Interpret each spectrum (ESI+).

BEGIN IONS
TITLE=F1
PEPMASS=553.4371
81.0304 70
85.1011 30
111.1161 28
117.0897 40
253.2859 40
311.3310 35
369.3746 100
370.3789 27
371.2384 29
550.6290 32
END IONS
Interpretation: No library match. No formula scored well. By mass alone: 111.1161 C8H15+, 85.1011 C6H13+. Elutes at 10.5 min.

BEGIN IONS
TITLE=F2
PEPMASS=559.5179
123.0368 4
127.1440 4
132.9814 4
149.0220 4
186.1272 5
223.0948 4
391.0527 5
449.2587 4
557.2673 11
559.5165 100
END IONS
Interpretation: Ion formula probably C34H68N2NaO2+. This ion alone may not settle the call. Elutes at 10.3 min.

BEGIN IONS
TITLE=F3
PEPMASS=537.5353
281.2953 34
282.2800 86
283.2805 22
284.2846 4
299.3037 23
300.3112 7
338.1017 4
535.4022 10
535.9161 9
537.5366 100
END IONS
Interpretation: Tentatively N-[2-(hexadecanoylamino)ethyl]hexadecanamide, CCCCCCCCCCCCCCCC(=O)NCCNC(=O)CCCCCCCCCCCCCCC or a related isomer (C34H68N2O2, [M+H]+). This scan alone may not settle the call. Estimated probability 0.70. Elutes at 10.4 min.
Structure candidates for C34H68N2O2 [M+H]+, most likely first: N-[2-(hexadecanoylamino)ethyl]hexadecanamide, CCCCCCCCCCCCCCCC(=O)NCCNC(=O)CCCCCCCCCCCCCCC: 70% | not listed: 30%
Peak assignments: m/z 537.5366 C34H69N2O2+ precursor | m/z 299.3037 C18H39N2O+ | m/z 282.2800 C18H36NO+ | m/z 281.2953 C18H37N2+

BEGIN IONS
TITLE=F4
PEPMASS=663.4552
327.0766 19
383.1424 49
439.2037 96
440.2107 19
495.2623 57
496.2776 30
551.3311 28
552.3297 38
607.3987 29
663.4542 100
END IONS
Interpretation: C42H64O4P+; most likely C42H63O4P as [M+H]+. No structure assigned. Elutes at 10.0 min.

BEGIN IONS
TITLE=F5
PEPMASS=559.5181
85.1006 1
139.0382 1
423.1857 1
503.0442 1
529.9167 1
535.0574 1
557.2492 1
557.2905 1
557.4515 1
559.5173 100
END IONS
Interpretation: Ion formula probably C34H68N2NaO2+. This ion alone may not settle the call. Elutes at 10.4 min.

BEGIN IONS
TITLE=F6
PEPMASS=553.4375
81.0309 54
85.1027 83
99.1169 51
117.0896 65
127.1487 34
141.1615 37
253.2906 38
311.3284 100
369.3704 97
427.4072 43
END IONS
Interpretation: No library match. No formula scored well. By mass alone: 127.1487 C9H19+, 99.1169 C7H15+. Elutes at 10.4 min.

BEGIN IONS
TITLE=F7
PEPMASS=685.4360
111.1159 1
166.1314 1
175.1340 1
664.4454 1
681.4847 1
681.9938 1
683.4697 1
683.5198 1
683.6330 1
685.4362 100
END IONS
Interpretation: The ion is C42H63NaO4P+. This ion alone may not settle the call. Elutes at 10.0 min.

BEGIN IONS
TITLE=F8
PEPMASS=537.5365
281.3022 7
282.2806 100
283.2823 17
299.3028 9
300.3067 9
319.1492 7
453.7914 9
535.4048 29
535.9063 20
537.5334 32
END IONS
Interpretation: Ion formula probably C34H69N2O2+. This scan alone may not settle the call. Elutes at 10.3 min.

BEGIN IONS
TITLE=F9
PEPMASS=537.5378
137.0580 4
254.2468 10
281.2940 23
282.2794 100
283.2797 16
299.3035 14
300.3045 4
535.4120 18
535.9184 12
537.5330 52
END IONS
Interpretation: C34H69N2O2+; most likely C34H68N2O2 as [M+H]+. No structure assigned. This scan alone may not settle the call. Estimated probability 0.79. Elutes at 10.4 min.
Structure candidates for C34H68N2O2 [M+H]+, most likely first: N-[2-(hexadecanoylamino)ethyl]hexadecanamide, CCCCCCCCCCCCCCCC(=O)NCCNC(=O)CCCCCCCCCCCCCCC: 32% | 2-hexyl-N-[2-(2-hexyldecanoylamino)ethyl]decanamide, CCCCCCCCC(CCCCCC)C(=O)NCCNC(=O)C(CCCCCC)CCCCCCCC: 7% | not listed: 61%
Peak assignments: m/z 537.5330 C34H69N2O2+ precursor | m/z 299.3035 C18H39N2O+ | m/z 282.2794 C18H36NO+ | m/z 281.2940 C18H37N2+ | m/z 254.2468 C16H32NO+

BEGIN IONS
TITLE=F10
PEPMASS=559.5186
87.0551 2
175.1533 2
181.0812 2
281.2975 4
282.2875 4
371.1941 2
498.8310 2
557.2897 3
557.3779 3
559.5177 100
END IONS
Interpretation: Ion formula probably C34H68N2NaO2+. This ion alone may not settle the call. Elutes at 10.3 min.
